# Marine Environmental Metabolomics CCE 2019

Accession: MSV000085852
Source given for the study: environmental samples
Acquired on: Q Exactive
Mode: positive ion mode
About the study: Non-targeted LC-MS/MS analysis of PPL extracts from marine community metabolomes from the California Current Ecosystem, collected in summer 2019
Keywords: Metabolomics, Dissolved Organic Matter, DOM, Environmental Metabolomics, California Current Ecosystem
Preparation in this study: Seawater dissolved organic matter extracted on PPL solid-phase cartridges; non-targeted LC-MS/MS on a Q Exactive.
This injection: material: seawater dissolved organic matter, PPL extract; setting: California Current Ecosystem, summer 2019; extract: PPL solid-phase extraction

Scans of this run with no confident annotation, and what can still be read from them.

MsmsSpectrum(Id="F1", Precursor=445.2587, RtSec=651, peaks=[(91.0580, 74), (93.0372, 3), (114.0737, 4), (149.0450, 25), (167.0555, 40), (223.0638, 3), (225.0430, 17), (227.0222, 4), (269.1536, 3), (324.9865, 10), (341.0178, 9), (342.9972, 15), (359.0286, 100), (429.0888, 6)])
Likely siloxane background ion.

MsmsSpectrum(Id="F2", Precursor=354.2638, PrecursorCharge="1+", RtSec=658, peaks=[(81.0705, 7, "C6H9+"), (95.0859, 5, "C7H11+"), (111.0447, 7, "C6H7O2+"), (125.0601, 4, "C7H9O2+"), (137.0599, 62, "C8H9O2+"), (147.1167, 6, "C11H15+"), (161.0959, 4, "C11H13O+"), (161.1328, 5, "C12H17+"), (231.2114, 7, "C17H27+"), (241.1955, 4, "C18H25+"), (259.2062, 8, "C18H27O+"), (277.2168, 11, "C18H29O2+"), (305.2112, 100, "C19H29O3+"), (323.2218, 43)])
C20H36NO4+; most likely C20H32O4 as [M+NH4]+. No structure assigned.

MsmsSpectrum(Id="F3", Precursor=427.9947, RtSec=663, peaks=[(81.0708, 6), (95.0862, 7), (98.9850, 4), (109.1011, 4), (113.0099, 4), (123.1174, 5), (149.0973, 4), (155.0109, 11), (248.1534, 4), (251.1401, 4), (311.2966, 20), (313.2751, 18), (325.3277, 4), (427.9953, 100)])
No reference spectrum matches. Formula: undetermined. Small ions: 123.1174 C9H15+, 109.1011 C8H13+, 95.0862 C7H11+.

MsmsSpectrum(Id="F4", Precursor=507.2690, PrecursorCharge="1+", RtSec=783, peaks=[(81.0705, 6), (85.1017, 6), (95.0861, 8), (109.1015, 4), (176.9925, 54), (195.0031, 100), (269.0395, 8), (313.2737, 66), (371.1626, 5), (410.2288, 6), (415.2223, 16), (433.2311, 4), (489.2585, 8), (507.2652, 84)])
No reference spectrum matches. Formula: undetermined. Small ions: 95.0861 C7H11+, 85.1017 C6H13+, 81.0705 C6H9+.
